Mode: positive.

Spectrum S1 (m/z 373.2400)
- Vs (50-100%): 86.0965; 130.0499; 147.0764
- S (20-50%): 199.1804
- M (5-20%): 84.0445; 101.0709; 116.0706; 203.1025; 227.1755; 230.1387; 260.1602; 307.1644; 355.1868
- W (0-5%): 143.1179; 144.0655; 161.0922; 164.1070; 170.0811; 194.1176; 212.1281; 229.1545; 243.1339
Fragments with one fitting formula: 147.0764 C5H11N2O3+, 130.0499 C5H8NO3+, 116.0706 C5H10NO2+, 101.0709 C4H9N2O+, 86.0965 C5H12N+, 84.0445 C4H6NO+. Retention 78 s.

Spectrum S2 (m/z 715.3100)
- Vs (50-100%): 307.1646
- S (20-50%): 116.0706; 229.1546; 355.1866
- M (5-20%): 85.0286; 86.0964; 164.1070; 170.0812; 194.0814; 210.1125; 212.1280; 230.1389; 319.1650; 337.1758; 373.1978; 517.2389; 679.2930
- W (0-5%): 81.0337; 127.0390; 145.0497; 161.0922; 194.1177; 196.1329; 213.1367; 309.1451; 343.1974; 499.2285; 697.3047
Mass differences fit 2 H2O to 679.2930. Fragments with one fitting formula: 116.0706 C5H10NO2+, 86.0964 C5H12N+, 85.0286 C4H5O2+. Formula candidates: C29H51N2O18+ (100% of fragment height). Retention 83 s.

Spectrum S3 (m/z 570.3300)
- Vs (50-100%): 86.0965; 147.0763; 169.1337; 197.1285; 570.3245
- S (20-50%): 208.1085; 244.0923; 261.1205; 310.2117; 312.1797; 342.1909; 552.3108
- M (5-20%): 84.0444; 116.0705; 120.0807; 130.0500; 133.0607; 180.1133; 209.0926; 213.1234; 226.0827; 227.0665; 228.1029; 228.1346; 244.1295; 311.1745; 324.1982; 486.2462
Fragments with one fitting formula: 147.0763 C5H11N2O3+, 130.0500 C5H8NO3+, 120.0807 C8H10N+, 116.0705 C5H10NO2+, 86.0965 C5H12N+, 84.0444 C4H6NO+. Retention 91 s.

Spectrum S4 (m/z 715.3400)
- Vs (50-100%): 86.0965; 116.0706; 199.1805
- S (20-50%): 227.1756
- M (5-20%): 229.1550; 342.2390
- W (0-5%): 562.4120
Fragments with one fitting formula: 116.0706 C5H10NO2+, 86.0965 C5H12N+. Retention 120 s.

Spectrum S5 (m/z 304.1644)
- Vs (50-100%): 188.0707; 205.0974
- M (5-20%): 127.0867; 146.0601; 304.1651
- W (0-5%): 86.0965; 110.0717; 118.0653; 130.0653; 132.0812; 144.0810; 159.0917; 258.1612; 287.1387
Tentatively Val-trp, CC(C)C(N)C(=O)NC(Cc1c[nH]c2ccccc12)C(=O)O or a related isomer (C16H21N3O3, [M+H]+). Class: Carboxylic acids and derivatives. Confidence 0.63. Retention 120 s.
Possible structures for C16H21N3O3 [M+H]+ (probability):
- Val-trp, CC(C)C(N)C(=O)NC(Cc1c[nH]c2ccccc12)C(=O)O: 63%
- 2-(2-aminopentanoylamino)-3-(1H-indol-3-yl)propanoic acid, CCCC(N)C(=O)NC(Cc1c[nH]c2ccccc12)C(=O)O: 5%
- NCCCCC(=O)NC(Cc1c[nH]c2ccccc12)C(=O)O (in silico): 3%
- something else: 29%

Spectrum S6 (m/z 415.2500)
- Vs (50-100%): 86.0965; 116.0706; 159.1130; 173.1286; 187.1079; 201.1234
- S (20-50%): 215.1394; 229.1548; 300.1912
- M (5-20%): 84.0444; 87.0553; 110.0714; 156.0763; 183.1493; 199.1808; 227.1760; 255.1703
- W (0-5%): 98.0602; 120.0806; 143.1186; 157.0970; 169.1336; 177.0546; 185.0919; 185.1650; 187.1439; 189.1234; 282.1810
Fragments with one fitting formula: 156.0763 C6H10N3O2+, 116.0706 C5H10NO2+, 87.0553 C3H7N2O+, 86.0965 C5H12N+, 84.0444 C4H6NO+. Retention 130 s.

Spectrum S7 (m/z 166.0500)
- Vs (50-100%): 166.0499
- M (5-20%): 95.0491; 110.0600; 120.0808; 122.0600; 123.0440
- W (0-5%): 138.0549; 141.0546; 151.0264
Mass differences fit CO to 138.0549, HNCO to 123.0440, CO2 to 122.0600. Ion C8H8NO3+, likely [M+H]+ of C8H7NO3; structure open. Confidence 0.85. Retention 143 s.
Possible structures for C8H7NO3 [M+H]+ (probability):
- Coixol, COc1ccc2nc(O)oc2c1: 22%
- 5-methoxy-3H-1,3-benzoxazol-2-one, COc1ccc2oc(=O)[nH]c2c1: 11%
- something else: 67%

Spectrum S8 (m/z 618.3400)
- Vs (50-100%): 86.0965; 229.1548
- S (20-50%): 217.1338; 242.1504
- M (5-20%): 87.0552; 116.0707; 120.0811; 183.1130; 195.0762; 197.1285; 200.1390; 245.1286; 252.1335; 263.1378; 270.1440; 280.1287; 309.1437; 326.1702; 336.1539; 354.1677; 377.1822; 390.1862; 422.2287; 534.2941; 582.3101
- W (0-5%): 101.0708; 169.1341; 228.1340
Fragments with one fitting formula: 120.0811 C8H10N+, 116.0707 C5H10NO2+, 87.0552 C3H7N2O+, 86.0965 C5H12N+. Retention 150 s.

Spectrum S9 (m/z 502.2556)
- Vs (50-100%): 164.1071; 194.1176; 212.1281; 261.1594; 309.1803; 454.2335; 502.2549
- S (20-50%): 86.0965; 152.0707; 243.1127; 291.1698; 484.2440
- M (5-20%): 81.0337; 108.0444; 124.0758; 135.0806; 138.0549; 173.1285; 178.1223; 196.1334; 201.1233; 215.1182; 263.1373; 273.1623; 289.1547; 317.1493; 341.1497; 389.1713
Mass differences fit H2O to 484.2440. Ion C26H36N3O7+, likely [M+H]+ of C26H35N3O7; structure open. Confidence 0.78. Retention 150 s.

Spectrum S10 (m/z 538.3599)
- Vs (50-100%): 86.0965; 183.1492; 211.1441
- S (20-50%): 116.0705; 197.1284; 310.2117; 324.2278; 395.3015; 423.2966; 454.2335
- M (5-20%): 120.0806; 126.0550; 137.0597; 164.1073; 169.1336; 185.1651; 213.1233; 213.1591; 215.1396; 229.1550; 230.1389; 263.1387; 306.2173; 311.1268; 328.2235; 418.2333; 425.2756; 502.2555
Fragments with one fitting formula: 164.1073 C10H14NO+, 120.0806 C8H10N+, 116.0705 C5H10NO2+, 86.0965 C5H12N+. Retention 160 s.

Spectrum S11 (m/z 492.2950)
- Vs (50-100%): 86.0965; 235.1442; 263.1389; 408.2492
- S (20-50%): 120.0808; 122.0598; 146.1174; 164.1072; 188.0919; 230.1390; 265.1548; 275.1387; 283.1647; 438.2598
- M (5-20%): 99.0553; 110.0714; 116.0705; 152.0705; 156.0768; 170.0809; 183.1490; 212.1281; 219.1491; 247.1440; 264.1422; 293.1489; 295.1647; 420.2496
Tentative composition C27H42NO7+. Retention 161 s.

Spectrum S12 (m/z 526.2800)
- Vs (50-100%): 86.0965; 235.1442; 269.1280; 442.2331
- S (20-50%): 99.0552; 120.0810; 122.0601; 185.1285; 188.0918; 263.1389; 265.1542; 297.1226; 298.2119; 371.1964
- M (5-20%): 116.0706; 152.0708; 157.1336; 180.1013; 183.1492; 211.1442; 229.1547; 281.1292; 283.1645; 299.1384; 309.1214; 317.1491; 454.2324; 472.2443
Fragments with one fitting formula: 120.0810 C8H10N+, 116.0706 C5H10NO2+, 99.0552 C4H7N2O+, 86.0965 C5H12N+. Retention 171 s.

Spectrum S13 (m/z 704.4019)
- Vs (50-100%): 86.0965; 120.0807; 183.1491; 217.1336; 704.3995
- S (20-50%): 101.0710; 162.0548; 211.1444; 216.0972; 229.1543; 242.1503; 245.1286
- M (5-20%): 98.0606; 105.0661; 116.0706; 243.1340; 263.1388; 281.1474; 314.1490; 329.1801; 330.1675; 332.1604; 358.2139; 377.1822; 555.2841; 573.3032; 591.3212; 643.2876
Fragments with one fitting formula: 120.0807 C8H10N+, 116.0706 C5H10NO2+, 101.0710 C4H9N2O+, 98.0606 C5H8NO+, 86.0965 C5H12N+. Retention 174 s.

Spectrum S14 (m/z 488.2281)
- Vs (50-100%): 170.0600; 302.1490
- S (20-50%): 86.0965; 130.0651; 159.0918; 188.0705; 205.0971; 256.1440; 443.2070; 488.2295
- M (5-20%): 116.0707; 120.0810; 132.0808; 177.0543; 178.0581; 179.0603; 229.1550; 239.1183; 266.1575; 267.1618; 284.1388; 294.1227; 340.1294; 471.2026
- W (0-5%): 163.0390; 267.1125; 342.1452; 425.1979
Mass differences fit NH3 to 471.2026, CH3NO to 443.2070. Fragments: 302.1490 C16H20N3O3+, 170.0600 C11H8NO+. Likely NC(Cc1c[nH]c2ccccc12)C(=O)N1CCCC1C(=O)NC(Cc1c[nH]c2ccccc12)C(=O)O or a close isomer (C27H29N5O4, [M+H]+). Confidence 0.71. Retention 187 s.
Possible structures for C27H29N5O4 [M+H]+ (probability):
- NC(Cc1c[nH]c2ccccc12)C(=O)N1CCCC1C(=O)NC(Cc1c[nH]c2ccccc12)C(=O)O: 71%
- something else: 29%

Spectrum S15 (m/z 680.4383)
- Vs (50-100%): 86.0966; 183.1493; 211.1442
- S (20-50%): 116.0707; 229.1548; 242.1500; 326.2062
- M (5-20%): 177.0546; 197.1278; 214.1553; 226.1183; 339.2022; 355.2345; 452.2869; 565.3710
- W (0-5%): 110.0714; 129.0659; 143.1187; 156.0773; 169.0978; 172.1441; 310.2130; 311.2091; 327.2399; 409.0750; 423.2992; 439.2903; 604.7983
Fragments with one fitting formula: 116.0707 C5H10NO2+, 86.0966 C5H12N+. Retention 188 s.

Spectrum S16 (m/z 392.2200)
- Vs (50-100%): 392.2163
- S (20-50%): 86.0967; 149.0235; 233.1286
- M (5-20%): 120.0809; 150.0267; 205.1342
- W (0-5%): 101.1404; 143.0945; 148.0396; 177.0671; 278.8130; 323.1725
Fragments with one fitting formula: 120.0809 C8H10N+, 86.0967 C5H12N+. Retention 199 s.

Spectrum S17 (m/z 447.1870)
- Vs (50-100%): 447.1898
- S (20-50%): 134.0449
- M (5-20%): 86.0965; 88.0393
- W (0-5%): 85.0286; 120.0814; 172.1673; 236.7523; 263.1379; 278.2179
Ion C24H28N2NaO5+, likely [M+Na]+ of C24H28N2O5; structure open. Class: Cinnamic acids and derivatives. This ion alone may not settle the call. Confidence 0.87. Retention 202 s.

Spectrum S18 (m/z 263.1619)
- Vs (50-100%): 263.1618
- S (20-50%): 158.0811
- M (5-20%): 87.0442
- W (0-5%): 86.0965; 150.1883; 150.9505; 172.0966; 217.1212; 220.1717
Tentative composition C11H23N2O5+. Confidence 0.80. Retention 208 s.
Possible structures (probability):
- NCCOCCOCCNC(=O)CCCC(=O)O as [M+H]+: 6%
- 2-(butanoylamino)-5-ethoxy-5-oxopentanoic acid, CCCC(=O)NC(CCC(=O)OCC)C(=O)O as [M+NH4]+: 6%
- something else: 88%

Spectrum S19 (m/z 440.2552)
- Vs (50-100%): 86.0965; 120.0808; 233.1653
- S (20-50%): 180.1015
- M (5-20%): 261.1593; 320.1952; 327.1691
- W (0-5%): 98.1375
Tentatively COC(=O)C(Cc1ccccc1)NC(=O)C(CC(C)C)NC(=O)C(N)Cc1ccccc1 or a related isomer (C25H33N3O4, [M+H]+). Confidence 0.52. Retention 210 s.
Possible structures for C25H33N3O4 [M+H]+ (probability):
- COC(=O)C(Cc1ccccc1)NC(=O)C(CC(C)C)NC(=O)C(N)Cc1ccccc1: 24%
- COC(=O)C(Cc1ccccc1)NC(=O)C(Cc1ccccc1)NC(=O)C(N)CC(C)C (in silico): 6%
- something else: 70%

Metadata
Organism: Zea mays, Bacillus subtilis
Instrument: Q-Exactive
Preparation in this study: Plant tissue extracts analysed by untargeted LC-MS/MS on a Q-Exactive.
Time: time point T4
Material: seed
Data set: Corn Time Laps II
Repository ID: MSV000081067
